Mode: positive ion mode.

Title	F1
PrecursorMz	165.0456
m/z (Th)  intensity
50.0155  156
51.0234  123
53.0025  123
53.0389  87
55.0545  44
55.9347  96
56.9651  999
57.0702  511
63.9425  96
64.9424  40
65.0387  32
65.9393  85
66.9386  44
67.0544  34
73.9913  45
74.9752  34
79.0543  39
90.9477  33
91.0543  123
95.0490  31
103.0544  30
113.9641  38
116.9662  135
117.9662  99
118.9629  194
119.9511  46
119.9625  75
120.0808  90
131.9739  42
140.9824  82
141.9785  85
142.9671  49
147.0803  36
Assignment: Small ions: 91.0543 C7H7+, 53.0389 C4H5+, 51.0234 C4H3+. tR 5.5 min.

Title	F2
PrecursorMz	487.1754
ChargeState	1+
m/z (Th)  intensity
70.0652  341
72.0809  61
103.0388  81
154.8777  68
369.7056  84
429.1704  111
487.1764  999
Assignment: Small ions: 103.0388 C4H7O3+, 72.0809 C4H10N+, 70.0652 C4H8N+. Commonly read as 70.0652 (proline immonium), though other structures fit. tR 5.5 min.

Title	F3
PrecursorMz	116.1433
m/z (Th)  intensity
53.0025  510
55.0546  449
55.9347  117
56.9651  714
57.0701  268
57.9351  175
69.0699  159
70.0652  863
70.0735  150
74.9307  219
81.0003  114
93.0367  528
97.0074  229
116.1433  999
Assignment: Precursor loses C3H9N to 57.0701. Small ions: 57.0701 C4H9+. tR 5.6 min.

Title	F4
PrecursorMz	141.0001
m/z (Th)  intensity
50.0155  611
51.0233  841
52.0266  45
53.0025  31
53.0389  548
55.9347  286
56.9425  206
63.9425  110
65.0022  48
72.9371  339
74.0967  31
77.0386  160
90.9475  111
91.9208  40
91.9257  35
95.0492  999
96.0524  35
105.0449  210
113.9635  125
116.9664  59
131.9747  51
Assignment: Ion formula C6H5O2S+; adduct and structure open. Some main peaks are unassigned, so the spectrum may be mixed. tR 5.6 min.

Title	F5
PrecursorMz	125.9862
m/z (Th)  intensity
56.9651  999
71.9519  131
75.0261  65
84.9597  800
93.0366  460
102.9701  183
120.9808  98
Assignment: Reads as inorganic or metal-containing ion. tR 5.6 min.

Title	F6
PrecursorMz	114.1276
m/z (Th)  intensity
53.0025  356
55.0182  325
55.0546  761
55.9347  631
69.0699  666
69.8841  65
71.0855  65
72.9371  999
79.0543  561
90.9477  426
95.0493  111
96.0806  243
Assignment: Ion formula C7H16N+; adduct and structure open. tR 5.6 min.

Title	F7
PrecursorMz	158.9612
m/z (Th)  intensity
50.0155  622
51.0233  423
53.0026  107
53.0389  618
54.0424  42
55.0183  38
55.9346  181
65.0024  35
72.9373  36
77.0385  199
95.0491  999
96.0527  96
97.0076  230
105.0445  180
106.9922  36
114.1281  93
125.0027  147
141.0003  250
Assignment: Probably not a sample metabolite as such: iron adduct ion, FeC3H5NO3+. A better scan would help confirm this. tR 5.6 min.

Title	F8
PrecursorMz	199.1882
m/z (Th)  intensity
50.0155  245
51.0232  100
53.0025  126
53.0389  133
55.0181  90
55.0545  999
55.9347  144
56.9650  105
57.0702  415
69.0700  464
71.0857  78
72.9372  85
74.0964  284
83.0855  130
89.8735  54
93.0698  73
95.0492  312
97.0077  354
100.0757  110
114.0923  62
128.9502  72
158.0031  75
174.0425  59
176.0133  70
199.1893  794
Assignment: Small ions: 74.0964 C4H12N+. tR 5.6 min.

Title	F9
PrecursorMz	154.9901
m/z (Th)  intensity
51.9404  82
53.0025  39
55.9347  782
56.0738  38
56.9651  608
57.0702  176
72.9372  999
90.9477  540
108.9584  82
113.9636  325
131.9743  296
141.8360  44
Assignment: Reads as inorganic or metal-containing ion. tR 5.6 min.

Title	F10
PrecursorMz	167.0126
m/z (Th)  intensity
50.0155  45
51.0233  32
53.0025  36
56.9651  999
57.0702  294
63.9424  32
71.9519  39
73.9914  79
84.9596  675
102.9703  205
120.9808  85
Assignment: Reads as inorganic or metal-containing ion. tR 5.6 min.

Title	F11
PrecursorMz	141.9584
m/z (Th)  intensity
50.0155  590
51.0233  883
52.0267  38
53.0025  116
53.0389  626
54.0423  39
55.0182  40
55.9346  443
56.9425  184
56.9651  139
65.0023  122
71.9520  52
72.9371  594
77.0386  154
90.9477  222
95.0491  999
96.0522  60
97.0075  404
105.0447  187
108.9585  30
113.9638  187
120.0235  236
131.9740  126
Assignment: Probably not a sample metabolite as such: iron adduct ion, FeC3H4NO2+. tR 5.6 min.

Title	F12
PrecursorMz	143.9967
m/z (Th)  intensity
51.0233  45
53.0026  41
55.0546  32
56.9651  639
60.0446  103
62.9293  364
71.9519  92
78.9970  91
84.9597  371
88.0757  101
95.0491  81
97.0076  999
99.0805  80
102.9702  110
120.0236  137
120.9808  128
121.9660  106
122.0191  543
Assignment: No confident match or formula. tR 5.6 min.

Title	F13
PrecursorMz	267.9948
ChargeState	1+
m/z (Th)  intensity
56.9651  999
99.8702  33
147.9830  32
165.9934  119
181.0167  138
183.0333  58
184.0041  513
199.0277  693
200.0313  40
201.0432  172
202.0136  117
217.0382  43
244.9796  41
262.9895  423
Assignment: Probably not a sample metabolite as such: calcium adduct ion, CaC9H10NO4S+. tR 5.6 min.

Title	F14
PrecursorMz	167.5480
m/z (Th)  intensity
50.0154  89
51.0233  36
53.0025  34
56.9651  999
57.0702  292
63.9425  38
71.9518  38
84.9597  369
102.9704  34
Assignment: Reads as inorganic or metal-containing ion. tR 5.7 min.

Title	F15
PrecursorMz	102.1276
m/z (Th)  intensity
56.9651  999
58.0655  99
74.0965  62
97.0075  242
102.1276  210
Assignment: Ion formula C6H16N+; adduct and structure open. A better scan would help confirm this. Some main peaks are unassigned, so the spectrum may be mixed. tR 5.7 min.

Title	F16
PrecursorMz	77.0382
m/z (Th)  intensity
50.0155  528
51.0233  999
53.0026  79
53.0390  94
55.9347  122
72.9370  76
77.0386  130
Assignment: Ion formula probably C6H5+. tR 5.7 min.
Peak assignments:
- m/z 50.0155 C4H2+•
- m/z 51.0233 C4H3+ (C2H2 lost)
- m/z 77.0386 precursor

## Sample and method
Species: Homo sapiens
Mass spectrometer: Q Exactive
Run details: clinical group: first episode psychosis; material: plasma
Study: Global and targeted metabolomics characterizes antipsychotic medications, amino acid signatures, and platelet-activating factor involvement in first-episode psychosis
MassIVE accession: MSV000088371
